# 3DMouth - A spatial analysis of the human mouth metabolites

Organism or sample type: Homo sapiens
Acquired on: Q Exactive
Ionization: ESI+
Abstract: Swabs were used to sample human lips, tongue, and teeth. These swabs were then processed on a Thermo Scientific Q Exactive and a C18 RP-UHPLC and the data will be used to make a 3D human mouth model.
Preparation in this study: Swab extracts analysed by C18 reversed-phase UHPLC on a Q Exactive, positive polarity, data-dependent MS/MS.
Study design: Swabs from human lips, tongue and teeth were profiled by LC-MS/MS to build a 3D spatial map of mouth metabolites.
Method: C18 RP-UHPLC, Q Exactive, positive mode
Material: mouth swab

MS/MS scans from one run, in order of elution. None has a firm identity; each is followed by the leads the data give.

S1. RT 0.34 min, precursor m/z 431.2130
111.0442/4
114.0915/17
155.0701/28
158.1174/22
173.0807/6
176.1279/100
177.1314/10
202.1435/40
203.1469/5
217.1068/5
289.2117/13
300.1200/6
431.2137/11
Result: Ranked ion formulas (unconfirmed): C22H31N4O3S+ (score 0.09, explains 92%). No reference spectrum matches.

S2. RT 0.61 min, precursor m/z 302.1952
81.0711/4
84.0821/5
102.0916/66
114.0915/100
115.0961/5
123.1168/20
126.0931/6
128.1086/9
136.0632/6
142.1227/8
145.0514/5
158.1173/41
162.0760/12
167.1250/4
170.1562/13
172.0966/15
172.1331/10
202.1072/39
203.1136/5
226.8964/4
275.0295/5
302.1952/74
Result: Likely formula C15H27NO5 ([M+H]+, ion C15H28NO5+). A better scan would help confirm this. Estimated probability 0.71.
Candidates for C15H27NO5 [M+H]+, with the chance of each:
CC1(C)CC(O)CC(C)(C)N1CCOC(=O)CCC(=O)O 0.38
something else 0.62
Peaks:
81.0711 C6H9+
84.0821 C5H10N+
102.0916 C5H12NO+
114.0915 C6H12NO+
123.1168 C9H15+
126.0931 C7H12NO+
128.1086 C7H14NO+
142.1227 C8H16NO+
145.0514 C6H9O4+
158.1173 C8H16NO2+
162.0760 C6H12NO4+
172.0966 C8H14NO3+
172.1331 C9H18NO2+
202.1072 C9H16NO4+
302.1952 precursor

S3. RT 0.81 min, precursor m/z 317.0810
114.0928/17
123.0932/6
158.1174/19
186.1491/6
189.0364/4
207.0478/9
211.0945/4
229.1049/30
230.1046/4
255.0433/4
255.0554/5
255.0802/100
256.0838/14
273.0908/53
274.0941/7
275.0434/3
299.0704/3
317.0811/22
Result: Losses from the precursor: CO2 to 273.0908. Low-mass fragments fit 123.0932 C7H11N2+, 114.0928 C6H12NO+. Ranked ion formulas (unconfirmed): C12H17N2O6S+ (score 0.32, explains 76%). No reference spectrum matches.

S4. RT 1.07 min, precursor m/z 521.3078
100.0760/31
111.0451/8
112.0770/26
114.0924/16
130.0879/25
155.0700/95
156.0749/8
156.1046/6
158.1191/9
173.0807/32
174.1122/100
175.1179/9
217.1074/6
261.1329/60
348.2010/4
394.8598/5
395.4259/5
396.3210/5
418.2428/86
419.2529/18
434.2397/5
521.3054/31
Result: Low-mass fragments fit 158.1191 C8H16NO2+, 130.0879 C6H12NO2+, 112.0770 C6H10NO+. Ranked ion formulas (unconfirmed): C24H45N2O10+ (score 0.13, explains 84%). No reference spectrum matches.

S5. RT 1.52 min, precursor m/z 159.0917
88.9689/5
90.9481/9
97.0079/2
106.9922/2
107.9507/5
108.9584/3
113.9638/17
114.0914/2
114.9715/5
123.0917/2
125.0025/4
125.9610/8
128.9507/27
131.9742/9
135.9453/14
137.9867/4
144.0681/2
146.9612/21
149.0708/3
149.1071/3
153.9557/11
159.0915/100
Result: Tentative composition C10H11N2+. The call may need more than this one scan.

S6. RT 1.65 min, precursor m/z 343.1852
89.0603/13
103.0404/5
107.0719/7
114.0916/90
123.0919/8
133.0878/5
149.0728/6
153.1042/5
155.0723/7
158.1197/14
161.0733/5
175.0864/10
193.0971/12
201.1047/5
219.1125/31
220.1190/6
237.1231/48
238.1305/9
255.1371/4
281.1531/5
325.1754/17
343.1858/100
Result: Tentative composition C16H27N2O6+. Estimated probability 0.59.
Peaks:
89.0603 C4H9O2+
103.0404 C4H7O3+
107.0719 C4H11O3+
114.0916 C6H12NO+
123.0919 C7H11N2+
133.0878 C6H13O3+
149.0728 C8H9N2O+
153.1042 C8H13N2O+
175.0864 C10H11N2O+
193.0971 C10H13N2O2+
220.1190 C9H18NO5+
237.1231 C12H17N2O3+
238.1305 C9H20NO6+
255.1371 C12H19N2O4+
281.1531 C14H21N2O4+
325.1754 C16H25N2O5+
343.1858 precursor

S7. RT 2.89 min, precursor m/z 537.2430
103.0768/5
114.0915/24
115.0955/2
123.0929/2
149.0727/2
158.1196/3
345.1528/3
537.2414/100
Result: Low-mass fragments fit 123.0929 C7H11N2+, 103.0768 C5H11O2+. No formula scored well. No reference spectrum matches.

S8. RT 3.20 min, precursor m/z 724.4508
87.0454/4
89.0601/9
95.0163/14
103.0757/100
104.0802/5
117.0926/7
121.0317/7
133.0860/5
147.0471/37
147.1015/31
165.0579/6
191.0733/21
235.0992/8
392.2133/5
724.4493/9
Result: Low-mass fragments fit 117.0926 C6H13O2+, 89.0601 C4H9O2+. No formula scored well. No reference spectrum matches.

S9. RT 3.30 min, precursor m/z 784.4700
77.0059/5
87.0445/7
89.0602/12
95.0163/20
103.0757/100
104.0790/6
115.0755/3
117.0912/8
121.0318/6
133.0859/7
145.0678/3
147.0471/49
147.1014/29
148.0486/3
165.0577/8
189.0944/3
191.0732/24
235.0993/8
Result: Low-mass fragments fit 89.0602 C4H9O2+, 87.0445 C4H7O2+. No formula scored well. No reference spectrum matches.

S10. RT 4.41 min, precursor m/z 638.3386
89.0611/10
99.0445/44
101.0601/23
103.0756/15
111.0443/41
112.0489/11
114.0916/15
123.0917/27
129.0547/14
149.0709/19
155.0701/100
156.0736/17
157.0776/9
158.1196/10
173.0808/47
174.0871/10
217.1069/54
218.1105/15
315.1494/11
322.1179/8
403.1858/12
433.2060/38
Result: Low-mass fragments fit 89.0611 C4H9O2+. No formula scored well. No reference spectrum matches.

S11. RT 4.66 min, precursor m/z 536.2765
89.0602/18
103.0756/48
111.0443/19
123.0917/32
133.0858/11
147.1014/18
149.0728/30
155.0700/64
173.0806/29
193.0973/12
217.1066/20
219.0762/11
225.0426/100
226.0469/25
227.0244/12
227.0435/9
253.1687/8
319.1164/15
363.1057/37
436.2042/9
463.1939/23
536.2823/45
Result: Low-mass fragments fit 89.0602 C4H9O2+. No formula scored well. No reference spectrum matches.

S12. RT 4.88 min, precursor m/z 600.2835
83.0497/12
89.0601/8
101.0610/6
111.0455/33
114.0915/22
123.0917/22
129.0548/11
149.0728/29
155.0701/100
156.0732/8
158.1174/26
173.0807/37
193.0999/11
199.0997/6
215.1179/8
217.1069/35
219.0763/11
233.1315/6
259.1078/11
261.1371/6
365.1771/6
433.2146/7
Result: Low-mass fragments fit 111.0455 C6H7O2+, 101.0610 C5H9O2+, 89.0601 C4H9O2+. No formula scored well. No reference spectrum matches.

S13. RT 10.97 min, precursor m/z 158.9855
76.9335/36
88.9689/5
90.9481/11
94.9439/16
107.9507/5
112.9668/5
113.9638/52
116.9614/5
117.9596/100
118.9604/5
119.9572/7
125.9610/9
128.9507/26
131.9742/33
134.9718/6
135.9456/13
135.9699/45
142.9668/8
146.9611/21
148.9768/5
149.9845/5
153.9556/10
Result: Reads as inorganic or metal-containing ion. Estimated probability 0.80.

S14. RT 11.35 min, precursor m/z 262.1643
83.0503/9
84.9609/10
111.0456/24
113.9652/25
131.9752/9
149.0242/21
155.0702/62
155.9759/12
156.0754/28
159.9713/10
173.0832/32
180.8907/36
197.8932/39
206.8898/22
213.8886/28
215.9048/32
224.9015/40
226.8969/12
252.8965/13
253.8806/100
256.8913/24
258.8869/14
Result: Tentative composition C12H24NO5+. The call may need more than this one scan. Some main peaks are unassigned, so the spectrum may be mixed.
